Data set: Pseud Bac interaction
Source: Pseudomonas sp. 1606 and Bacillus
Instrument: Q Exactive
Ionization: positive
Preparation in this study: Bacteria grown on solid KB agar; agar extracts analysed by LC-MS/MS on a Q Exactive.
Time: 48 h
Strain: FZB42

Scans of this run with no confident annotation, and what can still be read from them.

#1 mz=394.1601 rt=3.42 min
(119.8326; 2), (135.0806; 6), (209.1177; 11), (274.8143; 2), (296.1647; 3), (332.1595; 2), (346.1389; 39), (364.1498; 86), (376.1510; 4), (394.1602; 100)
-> Losses from the precursor: CH2O to 364.1498. Fragments with one fitting formula: 135.0806 C9H11O+. Tentative formulas, best first: C18H24N3O7+ (score 0.30, explains 82%).

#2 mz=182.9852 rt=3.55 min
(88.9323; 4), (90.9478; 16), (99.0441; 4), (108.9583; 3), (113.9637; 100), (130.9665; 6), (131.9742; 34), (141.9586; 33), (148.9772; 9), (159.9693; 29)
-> Reads as inorganic or metal-containing ion. Estimated probability 0.80.

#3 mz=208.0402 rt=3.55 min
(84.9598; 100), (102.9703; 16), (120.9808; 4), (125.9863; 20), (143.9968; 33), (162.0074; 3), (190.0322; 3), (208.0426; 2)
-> Likely calcium adduct ion: CaC7H10N3O2+. Estimated probability 0.80.

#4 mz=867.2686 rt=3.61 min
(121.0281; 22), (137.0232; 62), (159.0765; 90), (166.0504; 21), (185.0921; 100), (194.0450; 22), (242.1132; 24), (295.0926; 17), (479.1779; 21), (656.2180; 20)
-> Main product ions: 242.1132 C10H16N3O4+, 194.0450 C9H8NO4+, 185.0921 C8H13N2O3+, 159.0765 C6H11N2O3+, 137.0232 C7H5O3+, 121.0281 C7H5O2+. Tentative composition C39H43N6O17+. Estimated probability 0.60.
Possible structures for C39H42N6O17 [M+H]+ (probability): 0.06 CC1OC(=O)C(NC(=O)CNC(=O)c2cccc(O)c2O)C(C)OC(=O)C(NC(=O)CNC(=O)c2cccc(O)c2O)C(C)OC(=O)C1NC(=O)CNC(=O)c1ccccc1O (in silico) | 0.06 CC=C(NC(=O)CNC(=O)c1cccc(O)c1O)C(=O)OC(C)C(NC(=O)CNC(=O)c1cccc(O)c1O)C(=O)OC(C)C(NC(=O)CNC(=O)c1ccccc1O)C(=O)O (in silico) | 0.88 not listed

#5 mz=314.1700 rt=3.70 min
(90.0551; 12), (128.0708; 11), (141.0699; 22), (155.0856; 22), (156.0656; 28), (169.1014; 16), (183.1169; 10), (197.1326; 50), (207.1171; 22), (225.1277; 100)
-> Fragments with one fitting formula: 156.0656 C7H10NO3+, 155.0856 C12H11+, 141.0699 C11H9+.

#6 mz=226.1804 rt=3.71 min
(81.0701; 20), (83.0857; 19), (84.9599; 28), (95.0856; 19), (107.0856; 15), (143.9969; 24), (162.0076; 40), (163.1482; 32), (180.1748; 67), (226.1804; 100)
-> Losses from the precursor: CH2O2 to 180.1748. Peaks explained: 180.1748 C12H22N+, 163.1482 C12H19+, 83.0857 C6H11+, 81.0701 C6H9+. Tentative composition C13H24NO2+. Estimated probability 0.80.

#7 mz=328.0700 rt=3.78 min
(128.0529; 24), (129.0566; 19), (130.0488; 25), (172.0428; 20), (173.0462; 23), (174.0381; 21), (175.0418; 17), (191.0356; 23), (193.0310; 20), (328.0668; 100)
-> Not annotated.

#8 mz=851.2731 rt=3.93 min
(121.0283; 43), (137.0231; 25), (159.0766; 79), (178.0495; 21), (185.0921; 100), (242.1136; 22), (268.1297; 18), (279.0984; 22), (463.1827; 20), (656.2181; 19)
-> Fragments: 185.0921 C8H13N2O3+, 159.0766 C6H11N2O3+. Ion C39H43N6O16+, likely [M+H]+ of C39H42N6O16; structure open. Likely class: Peptidomimetics. Estimated probability 0.79.
Possible structures for C39H42N6O16 [M+H]+ (probability): 0.11 CC1OC(=O)C(NC(=O)CNC(=O)c2cccc(O)c2O)C(C)OC(=O)C(NC(=O)CNC(=O)c2ccccc2O)C(C)OC(=O)C1NC(=O)CNC(=O)c1ccccc1O (in silico) | 0.08 Bacillibactin F, CC1OC(=O)C(NC(=O)CNC(=O)c2cccc(O)c2O)C(C)OC(=O)C(NC(=O)CNC(=O)c2cccc(O)c2O)C(C)OC(=O)C1NC(=O)CNC(=O)c1ccccc1 | 0.81 not listed
